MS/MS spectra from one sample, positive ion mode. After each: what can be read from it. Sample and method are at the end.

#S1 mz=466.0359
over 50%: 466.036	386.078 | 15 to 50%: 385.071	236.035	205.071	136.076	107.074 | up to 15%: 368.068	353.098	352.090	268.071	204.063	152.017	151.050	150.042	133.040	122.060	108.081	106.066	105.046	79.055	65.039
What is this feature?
C16H15F3N3O6S2+; most likely C16H14F3N3O6S2 as [M+H]+. No structure assigned. (p = 0.84). Retention time: 169 s.
Peak formulas, by exact mass: 133.040 C7H5N2O+; 136.076 C8H10NO+; 151.050 C7H7N2O2+; 205.071 C8H13O6+; 352.090 C16H13F3N3O3+; 385.071 C16H14F3N3O3S+•; 386.078 C16H15F3N3O3S+; 466.036 precursor

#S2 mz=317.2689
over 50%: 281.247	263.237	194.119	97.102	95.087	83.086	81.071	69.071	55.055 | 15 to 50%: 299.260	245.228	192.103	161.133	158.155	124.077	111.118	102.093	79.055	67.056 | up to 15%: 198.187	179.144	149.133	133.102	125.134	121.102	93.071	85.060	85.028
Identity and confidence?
Mass differences fit H2O to 299.260, 2 H2O to 281.247, 3 H2O to 263.237. Fragments with one fitting formula: 111.118 C8H15+, 97.102 C7H13+, 93.071 C7H9+, 85.028 C4H5O2+, 83.086 C6H11+, 79.055 C6H7+, 69.071 C5H9+, 55.055 C4H7+. Retention time: 182 s.

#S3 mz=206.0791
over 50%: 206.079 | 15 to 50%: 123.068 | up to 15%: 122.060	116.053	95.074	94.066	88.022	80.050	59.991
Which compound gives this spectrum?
Fragments with one fitting formula: 94.066 C6H8N+, 80.050 C5H6N+. Retention time: 182 s.

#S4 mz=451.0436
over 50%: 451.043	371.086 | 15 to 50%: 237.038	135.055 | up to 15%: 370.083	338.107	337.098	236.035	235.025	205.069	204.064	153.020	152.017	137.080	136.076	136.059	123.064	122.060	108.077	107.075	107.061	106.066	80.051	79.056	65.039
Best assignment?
[M+H]+ of C16H14F3N3O5S2; a weak lead is Cc1c(OCC(F)(F)F)ccnc1CSc1nc2ccc(OS(=O)(=O)O)cc2[nH]1 or something close to it. The selected precursor is its M+1 isotope peak. (p = 0.51). Retention time: 172 s.

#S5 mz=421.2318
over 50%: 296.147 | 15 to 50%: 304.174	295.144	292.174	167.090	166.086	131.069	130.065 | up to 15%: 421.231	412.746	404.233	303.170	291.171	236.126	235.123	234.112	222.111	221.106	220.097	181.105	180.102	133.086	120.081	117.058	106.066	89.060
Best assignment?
Fragments with one fitting formula: 130.065 C9H8N+, 106.066 C7H8N+. Possible markers: 130.065 (indole methylene). Retention time: 193 s.

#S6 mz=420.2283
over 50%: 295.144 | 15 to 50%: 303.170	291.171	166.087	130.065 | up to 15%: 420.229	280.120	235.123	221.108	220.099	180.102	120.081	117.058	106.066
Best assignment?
Best ion formula, uncertain: C25H30N3O3+. (p = 0.61). Retention time: 191 s.
Peak formulas, by exact mass: 106.066 C7H8N+; 130.065 C9H8N+; 166.087 C9H12NO2+; 180.102 C10H14NO2+; 221.108 C15H13N2+; 235.123 C16H15N2+; 291.171 C16H23N2O3+; 295.144 C18H19N2O2+; 303.170 C17H23N2O3+; 420.229 precursor

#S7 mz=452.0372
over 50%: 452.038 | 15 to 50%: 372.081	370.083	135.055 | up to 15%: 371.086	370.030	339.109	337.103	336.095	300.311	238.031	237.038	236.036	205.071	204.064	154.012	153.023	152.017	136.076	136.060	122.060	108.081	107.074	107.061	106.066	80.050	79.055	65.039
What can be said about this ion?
Best ion formula, uncertain: C16H15F3N3O5S2+. The selected precursor is its M+2 isotope peak. (p = 0.70). Retention time: 174 s.

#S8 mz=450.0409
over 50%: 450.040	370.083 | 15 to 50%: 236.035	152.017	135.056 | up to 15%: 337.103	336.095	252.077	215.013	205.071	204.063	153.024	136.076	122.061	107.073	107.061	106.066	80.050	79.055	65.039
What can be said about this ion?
[M+H]+ of C16H14F3N3O5S2; a weak lead is Cc1c(OCC(F)(F)F)ccnc1CSc1nc2ccc(OS(=O)(=O)O)cc2[nH]1 or something close to it. (p = 0.52). Retention time: 172 s.
Peak formulas, by exact mass: 135.056 C7H7N2O+; 136.076 C8H10NO+; 337.103 C16H14F3N3O2+•; 370.083 C16H15F3N3O2S+; 450.040 precursor
Possible structures for C16H14F3N3O5S2 [M+H]+ (probability): Cc1c(OCC(F)(F)F)ccnc1CSc1nc2c(OS(=O)(=O)O)cccc2[nH]1 (0.30); Cc1c(OCC(F)(F)F)ccnc1CSc1nc2ccc(OS(=O)(=O)O)cc2[nH]1 (0.30); none of these (0.40)

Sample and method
Sample origin: Homo sapiens
Mass spectrometer: Thermo Q Exactive HF hybrid Orbitrap
Preparation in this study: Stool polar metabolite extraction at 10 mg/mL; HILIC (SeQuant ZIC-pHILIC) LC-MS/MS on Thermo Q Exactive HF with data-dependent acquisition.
Run details: material: feces; clinical group: peanut allergic; time: infancy; chromatography: HILIC; SeQuant ZIC-pHILIC (150 x 2.1 mm,5um); allergic infant: Allergic infant
Project: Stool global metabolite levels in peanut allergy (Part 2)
